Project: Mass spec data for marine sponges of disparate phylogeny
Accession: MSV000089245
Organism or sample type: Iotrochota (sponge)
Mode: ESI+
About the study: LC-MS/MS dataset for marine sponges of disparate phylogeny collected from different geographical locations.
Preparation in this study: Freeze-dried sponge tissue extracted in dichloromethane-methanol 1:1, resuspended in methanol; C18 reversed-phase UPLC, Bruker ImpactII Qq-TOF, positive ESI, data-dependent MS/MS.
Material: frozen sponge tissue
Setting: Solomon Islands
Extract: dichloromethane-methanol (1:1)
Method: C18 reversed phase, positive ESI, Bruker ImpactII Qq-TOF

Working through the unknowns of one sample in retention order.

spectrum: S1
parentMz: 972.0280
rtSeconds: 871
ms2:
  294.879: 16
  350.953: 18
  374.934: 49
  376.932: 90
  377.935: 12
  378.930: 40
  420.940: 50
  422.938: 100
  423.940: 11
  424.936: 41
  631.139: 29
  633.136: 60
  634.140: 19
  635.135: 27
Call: Unassigned.

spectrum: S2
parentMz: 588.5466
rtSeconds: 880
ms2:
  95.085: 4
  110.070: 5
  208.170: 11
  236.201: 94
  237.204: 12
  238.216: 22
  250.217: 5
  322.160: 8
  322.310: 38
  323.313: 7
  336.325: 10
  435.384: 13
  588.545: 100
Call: Tentative formulas, best first: C37H70N3O2+ 0.23.

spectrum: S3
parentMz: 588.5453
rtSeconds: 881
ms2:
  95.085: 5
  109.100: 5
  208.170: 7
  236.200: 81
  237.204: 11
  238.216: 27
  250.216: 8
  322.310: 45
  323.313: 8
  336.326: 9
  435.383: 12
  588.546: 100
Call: By mass alone: 109.100 C8H13+, 95.085 C7H11+. Tentative formulas, best first: C37H70N3O2+ 0.23.

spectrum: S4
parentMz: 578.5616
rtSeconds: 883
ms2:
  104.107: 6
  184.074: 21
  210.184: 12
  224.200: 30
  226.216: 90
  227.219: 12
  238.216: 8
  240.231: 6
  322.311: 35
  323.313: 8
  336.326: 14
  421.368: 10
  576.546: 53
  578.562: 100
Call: By mass alone: 104.107 C5H14NO+. Tentative formulas, best first: C36H72N3O2+ 0.09.

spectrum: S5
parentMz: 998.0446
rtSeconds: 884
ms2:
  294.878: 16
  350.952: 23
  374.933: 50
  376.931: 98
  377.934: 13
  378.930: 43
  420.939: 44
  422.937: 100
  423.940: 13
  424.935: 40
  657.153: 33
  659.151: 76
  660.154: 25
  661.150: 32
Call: Unknown.

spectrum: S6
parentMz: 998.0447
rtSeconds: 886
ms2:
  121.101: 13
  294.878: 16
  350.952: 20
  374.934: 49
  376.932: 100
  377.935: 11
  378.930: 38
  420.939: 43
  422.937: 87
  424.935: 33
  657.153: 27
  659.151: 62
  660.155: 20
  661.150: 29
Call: By mass alone: 121.101 C9H13+.

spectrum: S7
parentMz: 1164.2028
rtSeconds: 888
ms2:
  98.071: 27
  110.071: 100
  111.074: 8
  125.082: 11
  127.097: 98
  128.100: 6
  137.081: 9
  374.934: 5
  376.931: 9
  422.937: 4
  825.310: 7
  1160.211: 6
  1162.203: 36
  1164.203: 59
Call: By mass alone: 127.097 C5H11N4+, 125.082 C5H9N4+, 110.071 C5H8N3+, 98.071 C4H8N3+. Commonly read as 110.071 (histidine immonium), though other structures fit.

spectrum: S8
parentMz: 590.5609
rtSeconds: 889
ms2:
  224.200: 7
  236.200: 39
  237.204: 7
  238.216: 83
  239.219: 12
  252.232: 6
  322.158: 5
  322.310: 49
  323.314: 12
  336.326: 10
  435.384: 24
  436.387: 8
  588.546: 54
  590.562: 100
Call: Tentative formulas, best first: C37H72N3O2+ 0.16.

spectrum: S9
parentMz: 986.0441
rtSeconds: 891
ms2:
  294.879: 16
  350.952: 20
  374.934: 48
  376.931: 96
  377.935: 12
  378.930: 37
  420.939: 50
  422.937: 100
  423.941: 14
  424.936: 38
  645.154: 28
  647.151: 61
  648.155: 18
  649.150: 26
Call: Unassigned.

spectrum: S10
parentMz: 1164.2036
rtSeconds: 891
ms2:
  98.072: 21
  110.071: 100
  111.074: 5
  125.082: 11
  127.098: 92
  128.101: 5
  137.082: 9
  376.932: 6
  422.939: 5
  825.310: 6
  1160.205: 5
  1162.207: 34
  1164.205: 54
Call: By mass alone: 127.098 C5H11N4+, 110.071 C5H8N3+. Commonly read as 110.071 (histidine immonium), though other structures fit.

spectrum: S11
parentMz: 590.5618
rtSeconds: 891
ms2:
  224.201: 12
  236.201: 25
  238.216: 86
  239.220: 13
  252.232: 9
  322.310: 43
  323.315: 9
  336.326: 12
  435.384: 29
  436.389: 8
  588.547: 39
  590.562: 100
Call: Tentative formulas, best first: C37H72N3O2+ 0.31.

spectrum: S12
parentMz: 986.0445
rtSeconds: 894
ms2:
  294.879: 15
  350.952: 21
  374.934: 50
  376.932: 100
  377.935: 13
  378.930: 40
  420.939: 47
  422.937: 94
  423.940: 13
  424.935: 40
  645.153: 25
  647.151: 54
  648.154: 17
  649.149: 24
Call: Unassigned.

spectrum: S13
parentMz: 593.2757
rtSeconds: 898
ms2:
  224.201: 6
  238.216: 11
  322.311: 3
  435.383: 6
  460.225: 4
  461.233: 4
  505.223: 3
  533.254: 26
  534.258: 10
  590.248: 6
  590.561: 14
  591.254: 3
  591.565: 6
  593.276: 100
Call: Ion formula probably C35H37N4O5+.

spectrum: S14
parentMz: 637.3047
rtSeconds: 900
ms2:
  147.116: 17  # C11H15+
  239.047: 7  # C11H12O4P+
  295.109: 4  # C15H20O4P+
  337.023: 56  # C11H15O8P2+
  338.026: 6
  393.085: 41  # C15H23O8P2+
  394.089: 8
  469.118: 7  # C21H27O8P2+
  525.179: 17  # C25H35O8P2+
  526.183: 5
  552.272: 6
  581.243: 27  # C29H43O8P2+ (C4H8 lost)
  582.246: 8
  637.305: 100  # C33H51O8P2+ precursor
Call: Ion formula probably C33H51O8P2+.
Chance of each structure for C33H50O8P2 [M+H]+: CC(C)(C)c1ccc(OP2(=O)OCC3(CO2)COP(=O)(Oc2ccc(C(C)(C)C)cc2C(C)(C)C)OC3)c(C(C)(C)C)c1, p=47%; other, p=53%

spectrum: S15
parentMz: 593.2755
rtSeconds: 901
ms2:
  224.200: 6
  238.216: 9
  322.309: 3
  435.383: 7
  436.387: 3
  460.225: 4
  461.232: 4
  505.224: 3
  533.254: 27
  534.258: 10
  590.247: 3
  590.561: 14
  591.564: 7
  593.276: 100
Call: Ion formula probably C35H37N4O5+.

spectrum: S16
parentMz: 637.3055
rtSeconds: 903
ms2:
  83.049: 4  # C5H7O+
  147.116: 21  # C11H15+
  239.046: 12  # C11H12O4P+
  337.024: 63
  338.028: 7
  393.086: 49  # C15H23O8P2+
  394.089: 8
  469.118: 9  # C21H27O8P2+
  525.181: 23  # C25H35O8P2+
  526.184: 8
  552.271: 6
  581.243: 28  # C29H43O8P2+ (C4H8 lost)
  582.246: 10
  637.305: 100  # C33H51O8P2+ precursor
Call: Ion formula probably C33H51O8P2+.
Chance of each structure for C33H50O8P2 [M+H]+: CC(C)(C)c1ccc(OP2(=O)OCC3(CO2)COP(=O)(Oc2ccc(C(C)(C)C)cc2C(C)(C)C)OC3)c(C(C)(C)C)c1, p=47%; other, p=53%

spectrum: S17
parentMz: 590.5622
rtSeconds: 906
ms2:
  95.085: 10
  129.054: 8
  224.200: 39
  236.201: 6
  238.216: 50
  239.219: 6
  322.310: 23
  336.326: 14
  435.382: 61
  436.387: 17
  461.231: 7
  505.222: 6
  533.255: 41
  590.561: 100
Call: By mass alone: 95.085 C7H11+.

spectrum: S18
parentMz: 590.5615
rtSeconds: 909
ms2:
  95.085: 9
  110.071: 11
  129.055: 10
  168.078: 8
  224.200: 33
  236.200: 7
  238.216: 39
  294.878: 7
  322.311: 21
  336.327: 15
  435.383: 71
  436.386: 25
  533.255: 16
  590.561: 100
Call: By mass alone: 129.055 C6H9O3+, 110.071 C5H8N3+, 95.085 C7H11+. Commonly read as 110.071 (histidine immonium), though other structures fit.

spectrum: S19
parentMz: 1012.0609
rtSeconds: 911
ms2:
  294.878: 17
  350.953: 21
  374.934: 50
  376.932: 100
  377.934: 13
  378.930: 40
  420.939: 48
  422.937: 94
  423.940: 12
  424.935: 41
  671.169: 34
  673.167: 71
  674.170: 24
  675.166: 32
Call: No annotation.

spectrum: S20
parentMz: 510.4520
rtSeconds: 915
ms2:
  85.028: 54  # C4H5O2+
  144.102: 5  # C7H14NO2+
  239.237: 5  # C16H31O+
  257.247: 4  # C16H33O2+
  510.451: 100  # C31H60NO4+ precursor
Call: Probably CAR 24:1, C31H60NO4, as [M]+.

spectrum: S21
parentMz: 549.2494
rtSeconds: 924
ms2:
  448.226: 5  # C31H30NO2+
  462.241: 2  # C32H32NO2+ (CHN3O2 lost)
  476.222: 2  # C32H30NO3+ (CH3N3O lost)
  477.265: 30  # C31H33N4O+ (C2O3 lost)
  478.268: 12
  493.224: 6  # C30H29N4O3+ (C3H4O lost)
  503.245: 16  # C32H31N4O2+ (CH2O2 lost)
  504.250: 9  # C32H32N4O2+•
  505.260: 12  # C32H33N4O2+ (CO2 lost)
  506.265: 4
  521.256: 4  # C32H33N4O3+ (CO lost)
  531.240: 2  # C33H31N4O3+ (H2O lost)
  533.281: 2
  549.250: 100  # C33H33N4O4+ precursor
Call: Tentatively C=Cc1c(C)c2cc3nc4c5c6nc(cc7[nH]c(cc1[nH]2)c(C)c7CC)C(C)=C6C(=O)OC5(O)C(=O)CCC4C3C or a related isomer (C33H32N4O4, [M+H]+). Class: Tetrapyrroles and derivatives.
Chance of each structure for C33H32N4O4 [M+H]+: C=Cc1c(C)c2cc3nc4c5c6nc(cc7[nH]c(cc1[nH]2)c(C)c7CC)C(C)=C6C(=O)OC5(O)C(=O)CCC4C3C, p=35%; C=CC1=C(C)c2cc3[nH]c(c4c5[nH]c(cc6nc(cc1n2)C(C)=C6CC)c(C)c5C(=O)OC4=O)C(CCC=O)C3C (in silico), p=4%; other, p=61%

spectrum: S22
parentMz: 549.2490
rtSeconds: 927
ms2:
  448.225: 6
  475.248: 3  # C31H31N4O+ (C2H2O3 lost)
  477.265: 28  # C31H33N4O+ (C2O3 lost)
  478.268: 10
  493.223: 5  # C30H29N4O3+ (C3H4O lost)
  503.244: 18  # C32H31N4O2+ (CH2O2 lost)
  504.247: 9
  505.260: 11  # C32H33N4O2+ (CO2 lost)
  506.262: 3
  507.382: 3
  531.240: 3  # C33H31N4O3+ (H2O lost)
  533.280: 2
  547.233: 10
  549.250: 100  # C33H33N4O4+ precursor
Call: Tentatively C=Cc1c(C)c2cc3nc4c5c6nc(cc7[nH]c(cc1[nH]2)c(C)c7CC)C(C)=C6C(=O)OC5(O)C(=O)CCC4C3C or a related isomer (C33H32N4O4, [M+H]+). Class: Tetrapyrroles and derivatives.
Chance of each structure for C33H32N4O4 [M+H]+: C=Cc1c(C)c2cc3nc4c5c6nc(cc7[nH]c(cc1[nH]2)c(C)c7CC)C(C)=C6C(=O)OC5(O)C(=O)CCC4C3C, p=35%; C=CC1=C(C)c2cc3[nH]c(c4c5[nH]c(cc6nc(cc1n2)C(C)=C6CC)c(C)c5C(=O)OC4=O)C(CCC=O)C3C (in silico), p=4%; other, p=61%

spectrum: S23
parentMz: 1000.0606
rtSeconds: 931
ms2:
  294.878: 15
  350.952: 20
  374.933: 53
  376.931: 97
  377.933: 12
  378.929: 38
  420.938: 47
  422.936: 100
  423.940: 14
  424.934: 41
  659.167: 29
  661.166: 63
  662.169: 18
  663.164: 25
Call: Unknown.

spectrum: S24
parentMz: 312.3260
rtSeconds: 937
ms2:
  81.070: 3  # C6H9+
  83.086: 3  # C6H11+
  88.076: 2  # C4H10NO+
  95.085: 4  # C7H11+
  97.101: 3  # C7H13+
  102.092: 2  # C5H12NO+
  105.070: 2
  109.101: 2  # C8H13+
  242.248: 22  # C15H32NO+ (C5H10 lost)
  243.251: 5
  271.263: 8
  293.284: 4
  310.310: 20
  312.326: 100  # C20H42NO+ precursor
Call: C20H42NO+; most likely C20H41NO as [M+H]+. No structure assigned. Class: Fatty Acyls.
Chance of each structure for C20H41NO [M+H]+: amylamine-C15:0, CCCCCCCCCCCCCCC(=O)NCCCCC, p=15%; CCCCCCCCCCCCCCC(=O)NCC(C)CC (in silico), p=5%; other, p=80%

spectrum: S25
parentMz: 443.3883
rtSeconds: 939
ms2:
  95.085: 4  # C7H11+
  109.101: 6  # C8H13+
  121.101: 4  # C9H13+
  145.101: 6  # C11H13+
  147.117: 5  # C11H15+
  159.116: 12  # C12H15+
  161.132: 5  # C12H17+
  173.133: 6  # C13H17+
  285.258: 6  # C21H33+
  393.352: 10  # C29H45+ (CH6O2 lost)
  411.362: 100  # C29H47O+ (CH4O lost)
  412.366: 29
  413.368: 4
  443.387: 6  # C30H51O2+ precursor
Call: C30H51O2+; most likely C30H50O2 as [M+H]+. No structure assigned.

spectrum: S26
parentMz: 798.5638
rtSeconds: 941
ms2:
  168.078: 100  # C5H15NO3P+
  169.081: 6
  184.073: 73  # C5H15NO4P+
  185.077: 4
  780.554: 9  # C44H79NO8P+ (H2O lost)
  781.557: 4
  796.549: 12
  798.563: 12  # C44H81NO9P+ precursor
Call: Probably PC 36:4;O, C44H80NO9P, as [M+H]+.

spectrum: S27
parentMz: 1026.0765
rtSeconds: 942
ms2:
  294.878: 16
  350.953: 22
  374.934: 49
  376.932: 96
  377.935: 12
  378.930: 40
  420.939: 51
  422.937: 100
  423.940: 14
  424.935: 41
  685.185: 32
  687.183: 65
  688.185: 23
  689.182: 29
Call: Unassigned.

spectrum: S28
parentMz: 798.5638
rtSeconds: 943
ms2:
  168.078: 100  # C5H15NO3P+
  169.082: 5
  184.073: 88  # C5H15NO4P+
  185.077: 5
  780.556: 9  # C44H79NO8P+ (H2O lost)
  781.559: 4
  796.549: 14
  798.564: 13  # C44H81NO9P+ precursor
Call: Probably PC 36:4;O, C44H80NO9P, as [M+H]+.

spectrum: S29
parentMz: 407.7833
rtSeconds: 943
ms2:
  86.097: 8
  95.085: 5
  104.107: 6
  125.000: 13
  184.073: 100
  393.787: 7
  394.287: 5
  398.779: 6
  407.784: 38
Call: By mass alone: 104.107 C5H14NO+, 86.097 C5H12N+.
